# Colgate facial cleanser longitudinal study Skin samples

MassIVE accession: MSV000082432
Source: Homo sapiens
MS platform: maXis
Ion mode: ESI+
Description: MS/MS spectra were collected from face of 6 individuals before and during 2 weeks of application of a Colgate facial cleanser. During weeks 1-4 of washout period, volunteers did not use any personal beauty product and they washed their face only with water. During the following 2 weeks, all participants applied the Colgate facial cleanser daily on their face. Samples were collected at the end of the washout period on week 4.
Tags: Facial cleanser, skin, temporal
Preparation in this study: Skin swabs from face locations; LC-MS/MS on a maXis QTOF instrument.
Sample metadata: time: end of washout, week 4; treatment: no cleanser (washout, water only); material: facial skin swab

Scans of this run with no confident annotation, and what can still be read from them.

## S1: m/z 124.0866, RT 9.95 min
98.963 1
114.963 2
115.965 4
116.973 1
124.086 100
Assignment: Best ion formula, uncertain: C6H10N3+.

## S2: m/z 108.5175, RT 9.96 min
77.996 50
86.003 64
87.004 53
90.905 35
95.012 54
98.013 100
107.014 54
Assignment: Reads as inorganic or metal-containing ion. A better scan would help confirm this. Estimated probability 0.78.

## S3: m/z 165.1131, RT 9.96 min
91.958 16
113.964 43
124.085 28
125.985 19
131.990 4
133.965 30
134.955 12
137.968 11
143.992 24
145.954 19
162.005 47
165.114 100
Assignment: Best ion formula, uncertain: C8H13N4+. A better scan would help confirm this. Much of the strong signal is not assigned to this ion.

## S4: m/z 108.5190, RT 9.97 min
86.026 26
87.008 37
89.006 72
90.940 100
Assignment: Reads as inorganic or metal-containing ion. A better scan would help confirm this. Estimated probability 0.64.

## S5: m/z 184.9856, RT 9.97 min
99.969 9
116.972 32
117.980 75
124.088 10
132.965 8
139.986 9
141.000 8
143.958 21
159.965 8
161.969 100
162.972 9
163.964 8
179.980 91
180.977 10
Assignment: Reads as inorganic or metal-containing ion. Estimated probability 0.80.

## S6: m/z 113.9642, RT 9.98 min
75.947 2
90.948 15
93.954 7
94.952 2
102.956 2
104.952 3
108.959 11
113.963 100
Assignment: Reads as inorganic or metal-containing ion. A better scan would help confirm this. Estimated probability 0.58.

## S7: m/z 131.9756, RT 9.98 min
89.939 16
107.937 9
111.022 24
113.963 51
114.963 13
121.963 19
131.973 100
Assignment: Reads as inorganic or metal-containing ion. Estimated probability 0.80.

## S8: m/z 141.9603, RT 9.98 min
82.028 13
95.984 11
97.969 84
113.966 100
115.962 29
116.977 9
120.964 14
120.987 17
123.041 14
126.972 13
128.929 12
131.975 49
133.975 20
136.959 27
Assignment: Best ion formula, uncertain: C4NO3S+. This ion alone may not settle the call. Much of the strong signal is not assigned to this ion.

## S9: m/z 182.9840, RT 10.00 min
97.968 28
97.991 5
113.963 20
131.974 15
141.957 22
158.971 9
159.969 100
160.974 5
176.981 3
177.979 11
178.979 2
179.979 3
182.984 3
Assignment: Reads as inorganic or metal-containing ion. Estimated probability 0.80.

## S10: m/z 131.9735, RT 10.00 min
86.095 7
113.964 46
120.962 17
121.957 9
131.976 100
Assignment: Reads as inorganic or metal-containing ion. Estimated probability 0.80.

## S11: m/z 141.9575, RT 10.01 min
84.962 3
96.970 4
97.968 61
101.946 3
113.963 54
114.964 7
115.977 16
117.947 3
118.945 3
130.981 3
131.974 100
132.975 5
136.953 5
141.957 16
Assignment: Reads as inorganic or metal-containing ion. Estimated probability 0.80.
